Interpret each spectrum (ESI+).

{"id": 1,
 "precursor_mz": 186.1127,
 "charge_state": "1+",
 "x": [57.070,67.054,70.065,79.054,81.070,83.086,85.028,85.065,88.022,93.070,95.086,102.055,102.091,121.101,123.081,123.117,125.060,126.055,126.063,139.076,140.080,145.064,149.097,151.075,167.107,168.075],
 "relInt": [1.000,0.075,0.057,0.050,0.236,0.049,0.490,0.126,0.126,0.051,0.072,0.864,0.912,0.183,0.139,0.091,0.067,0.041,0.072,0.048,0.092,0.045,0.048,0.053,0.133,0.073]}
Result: Fragment formulas: 102.091 C5H12NO+, 102.055 C4H8NO2+, 85.028 C4H5O2+, 57.070 C4H9+. Ion C9H16NO3+, likely [M+H]+ of C9H15NO3; structure open. Estimated probability 0.82. It comes off at 4.9 min.
Ranked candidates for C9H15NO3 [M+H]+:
  CC(=O)CC(=O)NC(=O)CC(C)C (in silico), p=7%
  2-methyl-N-(3-oxobutanoyl)butanamide, CCC(C)C(=O)NC(=O)CC(C)=O, p=6%
  N-(3-oxobutanoyl)pentanamide, CCCCC(=O)NC(=O)CC(C)=O, p=4%
  other, p=83%

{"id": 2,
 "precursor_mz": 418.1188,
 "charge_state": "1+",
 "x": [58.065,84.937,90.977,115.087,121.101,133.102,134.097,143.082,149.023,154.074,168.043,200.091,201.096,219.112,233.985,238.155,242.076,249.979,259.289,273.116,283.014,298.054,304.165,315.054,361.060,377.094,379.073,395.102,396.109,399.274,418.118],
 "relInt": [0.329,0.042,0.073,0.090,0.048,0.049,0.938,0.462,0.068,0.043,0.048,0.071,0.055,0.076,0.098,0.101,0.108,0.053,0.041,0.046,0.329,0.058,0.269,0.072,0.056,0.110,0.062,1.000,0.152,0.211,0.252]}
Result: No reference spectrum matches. Formula: undetermined. Fragments with one fitting formula: 149.023 C8H5O3+, 143.082 C6H11N2O2+, 134.097 C9H12N+, 115.087 C5H11N2O+, 58.065 C3H8N+. It comes off at 4.8 min.

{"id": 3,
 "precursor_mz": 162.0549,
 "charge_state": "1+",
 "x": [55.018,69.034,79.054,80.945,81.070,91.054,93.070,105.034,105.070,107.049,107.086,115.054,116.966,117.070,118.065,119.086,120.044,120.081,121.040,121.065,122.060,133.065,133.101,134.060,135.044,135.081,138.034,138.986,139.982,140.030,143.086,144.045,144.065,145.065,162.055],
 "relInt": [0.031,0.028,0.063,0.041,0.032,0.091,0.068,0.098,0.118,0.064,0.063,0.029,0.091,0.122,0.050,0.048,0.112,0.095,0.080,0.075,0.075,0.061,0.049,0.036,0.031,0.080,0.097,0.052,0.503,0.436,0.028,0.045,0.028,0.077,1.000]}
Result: Peaks explained: 120.044 C7H6NO+, 107.049 C7H7O+, 105.034 C7H5O+, 91.054 C7H7+. Best ion formula, uncertain: C9H8NO2+. It comes off at 5.2 min.

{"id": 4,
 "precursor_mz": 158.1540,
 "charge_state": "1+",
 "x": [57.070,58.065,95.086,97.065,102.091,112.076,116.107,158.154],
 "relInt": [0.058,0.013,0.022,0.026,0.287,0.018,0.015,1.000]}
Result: Ion C9H20NO+, likely [M+H]+ of C9H19NO; structure open. A better scan would help confirm this. Estimated probability 0.90. It comes off at 4.8 min.

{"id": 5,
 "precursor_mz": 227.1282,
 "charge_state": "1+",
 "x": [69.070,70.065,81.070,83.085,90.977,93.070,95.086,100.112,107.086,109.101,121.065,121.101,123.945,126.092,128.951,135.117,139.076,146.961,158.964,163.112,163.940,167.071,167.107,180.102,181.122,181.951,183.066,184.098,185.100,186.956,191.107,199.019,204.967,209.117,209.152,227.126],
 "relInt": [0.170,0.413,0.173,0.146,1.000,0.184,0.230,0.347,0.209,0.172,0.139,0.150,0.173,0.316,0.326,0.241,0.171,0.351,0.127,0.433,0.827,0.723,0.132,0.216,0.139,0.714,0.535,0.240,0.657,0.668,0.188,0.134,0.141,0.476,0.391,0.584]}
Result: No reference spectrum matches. Formula: undetermined. Losses from the precursor: H2O to 209.117, 2 H2O to 191.107, CH2O2 + H2O to 163.112, C5H8O4 to 95.086. Fragments with one fitting formula: 167.071 C9H11O3+, 163.112 C11H15O+, 135.117 C10H15+, 95.086 C7H11+, 70.065 C4H8N+. Possible markers: 70.065 (proline immonium). It comes off at 4.8 min.

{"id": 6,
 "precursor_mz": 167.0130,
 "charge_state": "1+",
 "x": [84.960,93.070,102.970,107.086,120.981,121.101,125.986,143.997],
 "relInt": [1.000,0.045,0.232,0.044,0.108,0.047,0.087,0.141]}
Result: Reads as inorganic or metal-containing ion. Estimated probability 0.80. It comes off at 5.0 min.

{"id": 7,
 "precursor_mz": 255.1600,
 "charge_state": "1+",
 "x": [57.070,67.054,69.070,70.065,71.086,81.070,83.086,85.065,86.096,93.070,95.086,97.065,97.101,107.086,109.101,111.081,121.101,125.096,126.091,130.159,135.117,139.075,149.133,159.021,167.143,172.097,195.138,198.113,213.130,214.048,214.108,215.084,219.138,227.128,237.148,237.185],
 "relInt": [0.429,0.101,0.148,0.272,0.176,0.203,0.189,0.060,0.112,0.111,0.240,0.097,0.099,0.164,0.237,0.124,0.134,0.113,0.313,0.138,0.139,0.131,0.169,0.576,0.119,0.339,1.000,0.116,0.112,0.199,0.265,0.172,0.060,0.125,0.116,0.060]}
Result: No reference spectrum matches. Formula: undetermined. Losses from the precursor: C2H4 to 227.128, C2H4O2 to 195.138, C6H10O4 to 109.101. Fragments with one fitting formula: 109.101 C8H13+, 95.086 C7H11+, 81.070 C6H9+, 70.065 C4H8N+, 57.070 C4H9+. Possible markers: 70.065 (proline immonium). It comes off at 5.0 min.

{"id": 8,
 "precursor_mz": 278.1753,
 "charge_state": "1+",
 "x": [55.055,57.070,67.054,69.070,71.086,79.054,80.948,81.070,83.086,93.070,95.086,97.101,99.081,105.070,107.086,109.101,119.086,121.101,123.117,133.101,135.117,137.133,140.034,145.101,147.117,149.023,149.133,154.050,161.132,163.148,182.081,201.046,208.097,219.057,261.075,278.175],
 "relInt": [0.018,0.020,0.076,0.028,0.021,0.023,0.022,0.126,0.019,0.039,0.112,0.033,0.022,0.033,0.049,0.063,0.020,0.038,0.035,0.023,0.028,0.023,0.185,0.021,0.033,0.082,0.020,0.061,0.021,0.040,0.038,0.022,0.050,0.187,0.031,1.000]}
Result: Assigned ions: 149.023 C8H5O3+, 140.034 C6H6NO3+, 95.086 C7H11+, 81.070 C6H9+. Ion C16H24NO3+, likely [M+H]+ of C16H23NO3; structure open. Estimated probability 0.99. It comes off at 4.9 min.
Ranked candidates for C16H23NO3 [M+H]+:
  Cordypyridone B, C=CC1(C)CC(C)CC(C)C1c1c(O)ccn(O)c1=O, p=18%
  CC1CC(C)C2c3c(ccn(O)c3=O)OC(C)C2(C)C1, p=8%
  Asperpyridone A, COn1ccc2c(c1=O)C1C(C)CC(C)CC1C(C)O2, p=4%
  Hypocrellutin A, CC1CC(C)C2c3c(ccn(O)c3=O)OC(C)(C1)C2C, p=4%
  Methyl pyridoxatin, C=CC1CC(C)CC(C)C1c1c(O)ccn(OC)c1=O, p=3%
  other, p=63%

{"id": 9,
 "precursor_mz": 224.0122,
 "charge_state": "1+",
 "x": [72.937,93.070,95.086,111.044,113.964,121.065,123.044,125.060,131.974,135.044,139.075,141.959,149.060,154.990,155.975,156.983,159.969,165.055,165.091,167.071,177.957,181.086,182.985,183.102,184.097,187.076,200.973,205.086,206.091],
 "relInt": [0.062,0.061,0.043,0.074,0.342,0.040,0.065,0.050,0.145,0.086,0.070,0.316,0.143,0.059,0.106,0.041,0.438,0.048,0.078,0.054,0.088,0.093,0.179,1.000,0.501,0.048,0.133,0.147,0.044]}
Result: Reads as iron adduct ion (FeC7H10N3O2+). Estimated probability 0.90. It comes off at 4.9 min.

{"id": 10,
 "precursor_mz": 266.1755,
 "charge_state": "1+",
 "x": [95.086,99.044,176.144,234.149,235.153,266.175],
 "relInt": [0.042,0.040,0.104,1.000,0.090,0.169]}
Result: Ion C15H24NO3+, likely [M+H]+ of C15H23NO3; structure open. Estimated probability 0.85. It comes off at 4.8 min.
Ranked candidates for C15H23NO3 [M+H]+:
  CCc1cccc(C)c1N(C(=O)CO)C(C)COC, p=38%
  other, p=62%

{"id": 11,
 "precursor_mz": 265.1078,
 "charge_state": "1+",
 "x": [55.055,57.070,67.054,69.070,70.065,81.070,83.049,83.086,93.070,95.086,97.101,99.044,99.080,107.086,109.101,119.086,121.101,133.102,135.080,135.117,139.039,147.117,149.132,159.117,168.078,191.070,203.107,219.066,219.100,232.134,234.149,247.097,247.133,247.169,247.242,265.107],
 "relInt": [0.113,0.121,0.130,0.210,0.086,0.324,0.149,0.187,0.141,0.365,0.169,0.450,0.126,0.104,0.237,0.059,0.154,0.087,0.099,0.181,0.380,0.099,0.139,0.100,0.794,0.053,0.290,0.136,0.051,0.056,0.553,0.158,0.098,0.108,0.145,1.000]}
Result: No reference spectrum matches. Formula: undetermined. Losses from the precursor: H2O to 247.097, C2H6O to 219.066. Fragments with one fitting formula: 139.039 C7H7O3+, 109.101 C8H13+, 99.044 C5H7O2+, 95.086 C7H11+, 81.070 C6H9+. It comes off at 4.9 min.

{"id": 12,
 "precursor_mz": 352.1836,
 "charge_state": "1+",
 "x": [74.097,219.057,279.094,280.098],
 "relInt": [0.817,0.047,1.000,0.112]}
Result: Best ion formula, uncertain: C19H27O6+. What was isolated is the M+1 isotope of that ion. It comes off at 5.0 min.

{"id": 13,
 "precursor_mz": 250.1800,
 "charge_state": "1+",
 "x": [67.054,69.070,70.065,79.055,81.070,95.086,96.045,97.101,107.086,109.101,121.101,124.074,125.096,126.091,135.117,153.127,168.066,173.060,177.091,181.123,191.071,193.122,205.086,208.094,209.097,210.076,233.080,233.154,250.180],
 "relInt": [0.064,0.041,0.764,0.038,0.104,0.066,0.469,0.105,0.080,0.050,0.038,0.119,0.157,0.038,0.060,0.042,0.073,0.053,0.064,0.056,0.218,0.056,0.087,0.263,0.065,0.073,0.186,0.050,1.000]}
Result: Fragments: 125.096 C8H13O+, 96.045 C5H6NO+, 70.065 C4H8N+. Ion C15H24NO2+, likely [M+H]+ of C15H23NO2; structure open. Estimated probability 0.86. It comes off at 4.7 min.
Ranked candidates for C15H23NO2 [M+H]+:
  1-(2,3-dihydro-1H-pyrrol-1-yl)-2-methyldec-8-ene-1,3-dione, CC=CCCCCC(=O)C(C)C(=O)N1C=CCC1, p=45%
  CC=CCCCCC1=C(C)C(=O)N2CCCC2O1, p=5%
  other, p=50%

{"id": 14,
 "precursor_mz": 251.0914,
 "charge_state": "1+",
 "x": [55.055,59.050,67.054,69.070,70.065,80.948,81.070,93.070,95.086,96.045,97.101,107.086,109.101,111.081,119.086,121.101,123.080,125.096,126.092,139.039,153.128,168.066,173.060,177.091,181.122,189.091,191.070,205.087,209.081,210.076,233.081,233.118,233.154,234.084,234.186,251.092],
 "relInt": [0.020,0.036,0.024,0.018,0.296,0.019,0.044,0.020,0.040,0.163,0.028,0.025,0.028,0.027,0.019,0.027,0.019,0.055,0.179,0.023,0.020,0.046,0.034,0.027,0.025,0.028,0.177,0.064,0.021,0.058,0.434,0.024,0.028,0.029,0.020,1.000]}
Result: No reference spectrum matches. Formula: undetermined. Losses from the precursor: H2O to 233.081, CH2O2 to 205.087, C2H4O2 to 191.070. Fragments with one fitting formula: 125.096 C8H13O+, 96.045 C5H6NO+, 95.086 C7H11+, 81.070 C6H9+, 70.065 C4H8N+. Possible markers: 70.065 (proline immonium). It comes off at 5.1 min.

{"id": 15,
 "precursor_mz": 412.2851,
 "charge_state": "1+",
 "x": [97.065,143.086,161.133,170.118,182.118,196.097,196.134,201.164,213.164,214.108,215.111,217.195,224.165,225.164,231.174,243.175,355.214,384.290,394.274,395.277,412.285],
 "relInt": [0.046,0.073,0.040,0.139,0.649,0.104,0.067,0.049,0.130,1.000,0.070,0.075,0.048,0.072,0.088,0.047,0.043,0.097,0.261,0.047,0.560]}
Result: Composition C26H38NO3+; not identified further. Class: Prenol lipids. Estimated probability 0.99. It comes off at 4.8 min.

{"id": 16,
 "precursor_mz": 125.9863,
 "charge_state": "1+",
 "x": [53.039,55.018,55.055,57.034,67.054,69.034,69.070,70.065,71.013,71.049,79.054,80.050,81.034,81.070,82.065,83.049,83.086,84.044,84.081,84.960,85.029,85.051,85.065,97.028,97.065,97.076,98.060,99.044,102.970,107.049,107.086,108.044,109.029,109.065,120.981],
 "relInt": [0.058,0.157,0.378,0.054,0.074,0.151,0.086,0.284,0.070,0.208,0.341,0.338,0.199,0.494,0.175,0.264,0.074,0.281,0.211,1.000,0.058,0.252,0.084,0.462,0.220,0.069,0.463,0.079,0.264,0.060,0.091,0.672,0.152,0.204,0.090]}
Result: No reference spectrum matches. Formula: undetermined. It comes off at 5.1 min.

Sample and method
Acquired on: Q Exactive
Study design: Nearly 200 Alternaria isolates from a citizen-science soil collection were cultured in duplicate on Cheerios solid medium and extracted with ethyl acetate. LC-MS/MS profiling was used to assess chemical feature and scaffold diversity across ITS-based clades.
Time: 3 weeks
Method: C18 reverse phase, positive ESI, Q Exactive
Extract: ethyl acetate
Run type: medium control
Material: fungal culture extract
Data set: Chemical and Genetic Fungal Diversity
